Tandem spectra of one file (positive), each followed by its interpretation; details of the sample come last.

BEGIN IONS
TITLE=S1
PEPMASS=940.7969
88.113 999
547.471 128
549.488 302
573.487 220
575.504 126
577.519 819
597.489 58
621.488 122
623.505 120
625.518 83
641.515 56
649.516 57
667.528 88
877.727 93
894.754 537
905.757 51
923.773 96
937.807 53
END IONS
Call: Precursor loses C2H6O to 894.754. Small ions: 88.113 C5H14N+. No confident formula. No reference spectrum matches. tR 10.1 min.

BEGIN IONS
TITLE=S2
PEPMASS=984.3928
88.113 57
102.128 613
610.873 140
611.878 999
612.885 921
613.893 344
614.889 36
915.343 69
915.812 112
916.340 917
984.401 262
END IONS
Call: Small ions: 102.128 C6H16N+, 88.113 C5H14N+. No confident formula. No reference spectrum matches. tR 10.5 min.

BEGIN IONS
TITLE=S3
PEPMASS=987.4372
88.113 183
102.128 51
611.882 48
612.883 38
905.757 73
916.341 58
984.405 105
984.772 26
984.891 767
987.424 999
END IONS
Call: Small ions: 102.128 C6H16N+, 88.113 C5H14N+. No confident formula. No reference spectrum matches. tR 10.5 min.

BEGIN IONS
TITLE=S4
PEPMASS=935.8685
575.502 170 C32H67N2O6+
577.517 157
578.516 31
603.533 433 C34H71N2O6+
604.536 38
605.543 132 C34H73N2O6+
606.546 58
631.563 149 C36H75N2O6+
633.580 795
634.576 85 C40H76NO4+
635.593 322 C41H79O4+
636.591 117 C40H78NO4+
637.599 28
659.596 341 C38H79N2O6+
661.607 81 C38H81N2O6+
662.602 46
932.862 726
935.873 999 C58H115N2O6+ precursor
END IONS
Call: Best ion formula, uncertain: C58H115N2O6+. This ion alone may not settle the call. tR 11.2 min.

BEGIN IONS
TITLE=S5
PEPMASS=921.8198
511.377 24 C31H52NaO4+
529.458 24
593.585 22 C39H77O3+
601.519 42
612.888 35
616.175 73
617.584 180
619.604 247
643.601 35
645.623 25 C43H81O3+
899.842 51
899.957 16
916.590 22
916.819 56
916.870 213
916.994 16
917.368 19
921.824 999 C59H110NaO5+ precursor
END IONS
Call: Best ion formula, uncertain: C59H110NaO5+. tR 11.4 min.

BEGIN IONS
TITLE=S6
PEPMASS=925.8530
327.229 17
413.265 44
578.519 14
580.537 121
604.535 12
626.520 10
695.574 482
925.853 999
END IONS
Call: Ion formula C59H114NaO5+; adduct and structure open. This ion alone may not settle the call. tR 11.9 min.

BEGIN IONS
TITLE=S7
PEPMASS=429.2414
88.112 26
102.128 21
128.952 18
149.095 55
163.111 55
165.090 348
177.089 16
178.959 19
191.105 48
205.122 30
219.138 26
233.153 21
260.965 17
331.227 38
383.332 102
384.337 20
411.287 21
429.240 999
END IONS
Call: Small ions: 102.128 C6H16N+, 88.112 C5H14N+. Tentative formulas, best first: C21H37N2O5S+ (64% of fragment height). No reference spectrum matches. tR 13.8 min.

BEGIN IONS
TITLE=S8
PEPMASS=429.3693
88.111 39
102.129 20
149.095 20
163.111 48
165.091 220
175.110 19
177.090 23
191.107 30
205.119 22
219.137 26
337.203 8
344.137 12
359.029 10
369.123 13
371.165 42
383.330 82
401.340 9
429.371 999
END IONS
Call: Precursor loses C2H6O to 383.330. Tentative formulas, best first: C24H49N2O4+ (73% of fragment height). If right, neutral C24H48N2O4, [M+H]+. Under C24H49N2O4+: peaks explained: 383.330 C22H43N2O3+, 219.137 C14H19O2+, 205.119 C8H17N2O4+, 191.107 C12H15O2+, 177.090 C11H13O2+, 165.091 C10H13O2+, 163.111 C11H15O+, 149.095 C10H13O+, 102.129 C6H16N+, 88.111 C5H14N+. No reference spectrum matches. tR 14.3 min.

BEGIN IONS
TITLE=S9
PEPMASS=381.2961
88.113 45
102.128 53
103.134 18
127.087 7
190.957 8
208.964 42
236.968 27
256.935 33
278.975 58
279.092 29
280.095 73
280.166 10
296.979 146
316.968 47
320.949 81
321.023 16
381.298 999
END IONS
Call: Small ions: 102.128 C6H16N+, 88.113 C5H14N+. No confident formula. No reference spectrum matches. tR 17.6 min.

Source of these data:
Sample origin: Mus musculus
Study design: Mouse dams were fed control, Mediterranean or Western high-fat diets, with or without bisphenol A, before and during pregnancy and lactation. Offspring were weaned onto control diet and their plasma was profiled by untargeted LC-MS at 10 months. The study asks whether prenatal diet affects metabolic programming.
Sample metadata: treatment: maternal control diet, no BPA; material: plasma; time: 10 months
Title: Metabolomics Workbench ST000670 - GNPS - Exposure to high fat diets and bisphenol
